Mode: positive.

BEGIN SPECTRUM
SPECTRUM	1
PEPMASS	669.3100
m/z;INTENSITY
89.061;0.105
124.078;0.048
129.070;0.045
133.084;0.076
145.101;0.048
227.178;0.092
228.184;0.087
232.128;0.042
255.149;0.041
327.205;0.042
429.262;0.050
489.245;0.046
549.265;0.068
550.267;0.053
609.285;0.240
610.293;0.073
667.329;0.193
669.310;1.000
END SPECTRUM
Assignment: Ion formula probably C31H50NaO14+. A better scan would help confirm this. RT 5.8 min.

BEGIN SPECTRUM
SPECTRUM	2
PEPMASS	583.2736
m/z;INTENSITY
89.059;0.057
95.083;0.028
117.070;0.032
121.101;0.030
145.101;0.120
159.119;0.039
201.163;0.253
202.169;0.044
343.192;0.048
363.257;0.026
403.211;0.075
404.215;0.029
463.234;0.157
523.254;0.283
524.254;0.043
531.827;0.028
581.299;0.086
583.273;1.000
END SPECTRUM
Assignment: Ion formula probably C27H44NaO12+. A better scan would help confirm this. RT 5.7 min.

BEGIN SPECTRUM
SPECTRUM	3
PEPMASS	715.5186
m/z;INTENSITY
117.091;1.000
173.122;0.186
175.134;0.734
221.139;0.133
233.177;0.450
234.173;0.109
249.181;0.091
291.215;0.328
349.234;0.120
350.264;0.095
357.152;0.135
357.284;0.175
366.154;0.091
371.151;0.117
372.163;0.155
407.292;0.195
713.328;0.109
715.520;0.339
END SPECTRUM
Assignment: Ion formula C36H75O13+; adduct and structure open. A better scan would help confirm this. RT 5.7 min.

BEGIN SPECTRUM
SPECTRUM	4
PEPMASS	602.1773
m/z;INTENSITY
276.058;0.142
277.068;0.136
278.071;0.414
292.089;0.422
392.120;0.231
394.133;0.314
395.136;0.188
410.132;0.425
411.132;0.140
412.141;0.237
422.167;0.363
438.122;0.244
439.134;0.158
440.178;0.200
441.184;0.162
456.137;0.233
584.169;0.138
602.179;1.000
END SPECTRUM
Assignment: Precursor loses C12H20O10 to 278.071. No confident formula. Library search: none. RT 5.8 min.

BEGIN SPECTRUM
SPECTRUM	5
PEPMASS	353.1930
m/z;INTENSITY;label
81.069;0.042;C6H9+
93.068;0.029;
151.148;0.101;C11H19+
197.077;0.031;C8H14NaO4+
211.041;0.039;
215.042;0.030;
217.158;0.029;C15H21O+
227.094;0.029;
234.166;0.028;
272.195;0.030;
293.170;0.273;C15H26NaO4+ loss of C2H4O2
295.248;0.043;
309.124;0.031;
313.193;0.033;
335.267;0.055;
338.115;0.030;
351.219;0.065;
353.194;1.000;C17H30NaO6+ precursor
END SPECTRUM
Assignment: Ion formula probably C17H30NaO6+. RT 5.7 min.

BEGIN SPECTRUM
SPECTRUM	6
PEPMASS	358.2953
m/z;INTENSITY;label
85.028;0.185;C4H5O2+
93.070;0.020;C7H9+
95.083;0.018;
121.099;0.018;
135.116;0.017;C10H15+
144.102;0.027;
149.134;0.020;
177.163;0.059;C13H21+
178.167;0.026;
195.166;0.015;
197.189;0.025;C13H25O+
237.185;0.024;
247.169;0.015;
259.195;0.017;
297.202;0.024;
299.223;0.069;
300.227;0.020;
358.295;1.000;C20H40NO4+ precursor
END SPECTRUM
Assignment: Ion formula probably C20H40NO4+. Likely class: Fatty Acyls. RT 5.8 min.

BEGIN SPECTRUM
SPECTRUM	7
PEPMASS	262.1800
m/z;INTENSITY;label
123.081;0.017;C8H11O+
131.050;0.019;
157.061;0.024;
186.087;0.019;
188.107;0.035;C12H14NO+ loss of C4H10O
194.064;0.024;
202.119;0.037;
204.148;0.019;
206.063;0.046;
214.122;0.038;C14H16NO+ loss of C2H8O
229.145;0.308;C15H19NO+•
230.148;0.053;
238.125;0.019;
244.102;0.018;
244.169;0.403;C16H22NO+ loss of H2O
245.170;0.059;
254.191;0.018;
262.180;1.000;C16H24NO2+ precursor
END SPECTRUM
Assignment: Ion formula C16H24NO2+; adduct and structure open. A better scan would help confirm this. RT 5.7 min.

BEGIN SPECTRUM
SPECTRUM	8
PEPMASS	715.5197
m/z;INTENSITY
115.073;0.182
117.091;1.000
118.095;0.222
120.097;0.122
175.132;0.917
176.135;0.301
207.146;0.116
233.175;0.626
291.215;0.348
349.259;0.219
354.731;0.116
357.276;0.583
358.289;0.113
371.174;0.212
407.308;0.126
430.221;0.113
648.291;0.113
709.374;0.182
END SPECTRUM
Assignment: [M+H]+ of C36H74O13; a weak lead is PPG (12), CC(O)COC(C)COC(C)COC(C)COC(C)COC(C)COC(C)COC(C)COC(C)COC(C)COC(C)COC(C)CO or something close to it. RT 5.7 min.

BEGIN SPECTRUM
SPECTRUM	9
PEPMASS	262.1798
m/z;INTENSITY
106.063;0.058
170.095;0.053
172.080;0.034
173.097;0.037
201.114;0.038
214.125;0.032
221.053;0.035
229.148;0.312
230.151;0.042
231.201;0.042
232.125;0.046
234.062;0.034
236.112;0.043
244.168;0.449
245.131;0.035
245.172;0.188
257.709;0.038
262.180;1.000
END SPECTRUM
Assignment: Ion formula C16H24NO2+; adduct and structure open. A better scan would help confirm this. RT 5.7 min.

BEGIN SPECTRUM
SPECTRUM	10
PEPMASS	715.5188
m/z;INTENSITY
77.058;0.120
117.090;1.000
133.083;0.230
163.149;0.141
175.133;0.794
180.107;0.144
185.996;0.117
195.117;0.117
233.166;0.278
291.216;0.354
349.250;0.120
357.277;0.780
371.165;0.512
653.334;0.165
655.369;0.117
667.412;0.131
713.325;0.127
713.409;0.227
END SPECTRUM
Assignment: Ion formula probably C36H75O13+. RT 5.6 min.

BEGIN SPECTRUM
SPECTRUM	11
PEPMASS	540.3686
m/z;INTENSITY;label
107.087;0.070;
120.080;0.393;C8H10N+
145.099;0.081;
166.086;0.819;C9H12NO2+
211.146;0.068;
215.177;0.098;
227.181;0.103;
229.162;0.068;
321.259;0.122;
322.264;0.073;
339.267;0.215;C24H35O+
340.272;0.081;
504.345;1.000;C33H46NO3+ loss of 2 H2O
505.350;0.498;
506.360;0.159;
522.358;0.385;
523.367;0.130;
540.368;0.139;C33H50NO5+ precursor
END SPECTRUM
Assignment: C33H50NO5+; most likely C33H49NO5 as [M+H]+. No structure assigned. A better scan would help confirm this. RT 5.8 min.

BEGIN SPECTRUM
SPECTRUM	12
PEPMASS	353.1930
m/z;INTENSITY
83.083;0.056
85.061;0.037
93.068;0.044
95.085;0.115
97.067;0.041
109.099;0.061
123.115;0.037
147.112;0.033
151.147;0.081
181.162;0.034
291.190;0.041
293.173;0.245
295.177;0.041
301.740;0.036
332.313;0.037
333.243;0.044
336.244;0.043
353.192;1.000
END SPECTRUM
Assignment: Ion formula probably C17H30NaO6+. RT 5.7 min.

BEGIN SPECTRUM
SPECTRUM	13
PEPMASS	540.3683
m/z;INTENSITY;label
120.079;0.289;C8H10N+
145.101;0.058;C11H13+
166.086;0.385;C9H12NO2+
167.089;0.084;
213.162;0.083;
225.166;0.048;
229.158;0.098;C16H21O+
248.128;0.051;C14H18NO3+
321.257;0.089;C24H33+
339.268;0.162;C24H35O+
340.269;0.111;
504.347;1.000;C33H46NO3+ loss of 2 H2O
505.350;0.358;
506.363;0.045;
522.361;0.347;
523.360;0.151;
538.276;0.044;
540.369;0.122;C33H50NO5+ precursor
END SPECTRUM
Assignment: C33H50NO5+; most likely C33H49NO5 as [M+H]+. No structure assigned. A better scan would help confirm this. RT 5.8 min.

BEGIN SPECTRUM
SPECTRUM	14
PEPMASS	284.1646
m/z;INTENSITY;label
108.045;0.047;C6H6NO+
198.090;0.014;C13H12NO+ loss of C5H10O
212.069;0.012;C13H10NO2+ loss of C5H12
222.092;0.012;
223.098;0.017;
224.107;0.016;
225.113;0.024;C15H15NO+•
226.085;0.019;C14H12NO2+ loss of C4H10
228.100;0.018;C14H14NO2+ loss of C4H8
236.106;0.012;C16H14NO+ loss of C2H8O
241.109;0.176;C15H15NO2+•
242.114;0.068;
243.124;0.019;C15H17NO2+•
254.117;0.019;C16H16NO2+ loss of C2H6
256.170;0.030;
266.155;0.021;
269.142;0.019;
284.165;1.000;C18H22NO2+ precursor
END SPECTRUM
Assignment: C18H22NO2+; most likely C18H21NO2 as [M+H]+. No structure assigned. RT 5.7 min.
Structure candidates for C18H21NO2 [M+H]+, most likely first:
  11% CC(C)c1cc(N=C2C=CC(=O)C=C2)cc(C(C)C)c1O
  4% CC(C)C1=CC(=Nc2cccc(O)c2)C=C(C(C)C)C1=O
  85% not listed

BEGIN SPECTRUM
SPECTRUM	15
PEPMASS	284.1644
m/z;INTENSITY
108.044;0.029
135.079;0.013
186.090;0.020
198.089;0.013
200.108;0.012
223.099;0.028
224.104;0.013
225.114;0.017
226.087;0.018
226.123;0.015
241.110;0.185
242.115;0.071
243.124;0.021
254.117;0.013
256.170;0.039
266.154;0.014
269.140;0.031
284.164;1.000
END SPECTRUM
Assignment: C18H22NO2+; most likely C18H21NO2 as [M+H]+. No structure assigned. RT 5.7 min.

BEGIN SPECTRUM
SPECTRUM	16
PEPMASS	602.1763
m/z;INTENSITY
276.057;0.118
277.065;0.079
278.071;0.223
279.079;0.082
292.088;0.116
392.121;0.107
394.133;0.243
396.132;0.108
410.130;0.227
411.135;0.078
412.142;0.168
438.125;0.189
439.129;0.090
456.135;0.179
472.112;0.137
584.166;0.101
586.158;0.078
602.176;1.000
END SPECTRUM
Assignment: Precursor loses C12H20O10 to 278.071. Candidate ion formulas, none certain: C29H33NO11P+, score 0.89. If right, neutral C29H32NO11P, [M+H]+. Assuming C29H33NO11P+: fragment formulas: 584.166 C29H31NO10P+, 472.112 C23H23NO8P+, 456.135 C27H23NO4P+, 438.125 C27H21NO3P+, 279.079 C21H11O+. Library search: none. RT 5.7 min.

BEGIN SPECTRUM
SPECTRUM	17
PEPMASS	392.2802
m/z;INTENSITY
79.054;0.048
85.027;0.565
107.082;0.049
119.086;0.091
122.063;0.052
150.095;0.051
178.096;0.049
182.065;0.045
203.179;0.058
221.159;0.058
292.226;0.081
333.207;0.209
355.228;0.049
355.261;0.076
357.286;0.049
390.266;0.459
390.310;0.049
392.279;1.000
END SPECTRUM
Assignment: Ion formula probably C23H38NO4+. A better scan would help confirm this. RT 5.6 min.

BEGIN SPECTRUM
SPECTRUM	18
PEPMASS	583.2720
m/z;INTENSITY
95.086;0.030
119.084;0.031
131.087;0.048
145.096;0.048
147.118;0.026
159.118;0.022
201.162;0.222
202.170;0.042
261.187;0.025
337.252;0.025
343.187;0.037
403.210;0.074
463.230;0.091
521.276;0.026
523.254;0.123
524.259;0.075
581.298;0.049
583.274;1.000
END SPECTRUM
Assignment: Small ions: 145.096 C6H13N2O2+. No confident formula. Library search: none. RT 5.7 min.

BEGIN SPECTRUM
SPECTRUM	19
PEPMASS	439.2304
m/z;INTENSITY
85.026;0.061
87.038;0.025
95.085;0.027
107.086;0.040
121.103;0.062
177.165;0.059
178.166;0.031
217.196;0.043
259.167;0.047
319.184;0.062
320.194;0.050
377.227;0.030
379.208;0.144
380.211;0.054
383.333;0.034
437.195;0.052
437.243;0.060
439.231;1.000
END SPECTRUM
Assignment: Precursor loses C2H4O2 to 379.208, C6H12O6 to 259.167. Small ions: 95.085 C7H11+. No confident formula. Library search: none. RT 5.8 min.

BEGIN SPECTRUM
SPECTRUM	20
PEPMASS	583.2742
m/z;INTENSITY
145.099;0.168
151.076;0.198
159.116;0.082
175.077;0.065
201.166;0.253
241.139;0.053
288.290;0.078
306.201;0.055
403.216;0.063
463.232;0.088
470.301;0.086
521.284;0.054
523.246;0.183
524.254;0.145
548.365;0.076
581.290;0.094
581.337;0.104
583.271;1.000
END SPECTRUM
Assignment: Ion formula probably C27H44NaO12+. A better scan would help confirm this. RT 5.7 min.

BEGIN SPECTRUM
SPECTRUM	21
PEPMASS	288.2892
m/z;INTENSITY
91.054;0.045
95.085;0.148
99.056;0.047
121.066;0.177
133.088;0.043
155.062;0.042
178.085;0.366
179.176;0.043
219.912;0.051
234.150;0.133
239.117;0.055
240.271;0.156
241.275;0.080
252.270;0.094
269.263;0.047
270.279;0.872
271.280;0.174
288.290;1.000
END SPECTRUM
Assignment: Ion formula probably C17H38NO2+. RT 5.6 min.

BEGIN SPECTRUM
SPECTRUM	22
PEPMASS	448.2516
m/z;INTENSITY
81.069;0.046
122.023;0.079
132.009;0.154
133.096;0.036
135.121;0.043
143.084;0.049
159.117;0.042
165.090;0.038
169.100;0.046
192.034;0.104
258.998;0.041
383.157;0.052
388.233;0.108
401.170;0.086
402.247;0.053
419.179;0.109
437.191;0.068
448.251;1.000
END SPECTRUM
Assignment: Small ions: 159.117 C12H15+, 133.096 C5H13N2O2+. No confident formula. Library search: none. RT 5.6 min.

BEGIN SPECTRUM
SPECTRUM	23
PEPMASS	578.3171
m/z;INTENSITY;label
117.068;0.074;
119.087;0.068;
131.085;0.087;C10H11+
141.126;0.056;C9H17O+
145.102;0.252;
146.105;0.078;
159.116;0.177;C12H15+
201.163;1.000;C15H21+
202.168;0.166;
261.184;0.207;C17H25O2+
262.194;0.065;
381.222;0.063;
403.205;0.069;
501.269;0.490;C25H41O10+ loss of C2H7NO2
502.275;0.130;
523.257;0.063;
561.363;0.054;
578.322;0.077;C27H48NO12+ precursor
END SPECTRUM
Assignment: Ion formula probably C27H48NO12+. A better scan would help confirm this. RT 5.7 min.

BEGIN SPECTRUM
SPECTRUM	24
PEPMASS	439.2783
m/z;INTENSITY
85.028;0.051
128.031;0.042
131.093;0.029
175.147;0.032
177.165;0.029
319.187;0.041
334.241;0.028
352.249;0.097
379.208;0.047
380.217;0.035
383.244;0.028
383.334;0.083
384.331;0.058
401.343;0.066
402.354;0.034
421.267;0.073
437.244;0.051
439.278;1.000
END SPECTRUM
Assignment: Ion formula C21H40N2NaO6+; adduct and structure open. Another ion of the same compound would help confirm this. RT 5.8 min.

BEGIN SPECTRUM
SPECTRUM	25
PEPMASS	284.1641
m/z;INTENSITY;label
108.044;0.033;C6H6NO+
134.059;0.014;C8H8NO+
146.062;0.014;
148.075;0.017;C9H10NO+
198.090;0.015;C13H12NO+ loss of C5H10O
200.105;0.015;C13H14NO+ loss of C5H8O
223.099;0.013;
224.106;0.021;C15H14NO+ loss of C3H8O
225.113;0.018;
226.087;0.018;
241.109;0.192;C15H15NO2+•
242.118;0.067;
243.124;0.024;
251.131;0.016;
256.133;0.016;C16H18NO2+ loss of C2H4
256.169;0.021;C17H22NO+ loss of CO
269.138;0.030;
284.164;1.000;C18H22NO2+ precursor
END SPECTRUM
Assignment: C18H22NO2+; most likely C18H21NO2 as [M+H]+. No structure assigned. RT 5.7 min.
Structure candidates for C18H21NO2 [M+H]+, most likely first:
  11% CC(C)c1cc(N=C2C=CC(=O)C=C2)cc(C(C)C)c1O
  4% CC(C)C1=CC(=Nc2cccc(O)c2)C=C(C(C)C)C1=O
  85% not listed

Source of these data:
Organism or sample type: Homo sapiens
MS platform: maXis impact HD
Sample: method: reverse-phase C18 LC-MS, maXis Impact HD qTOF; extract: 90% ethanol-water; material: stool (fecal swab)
Project: American Gut Phase 1 - Metabolomics
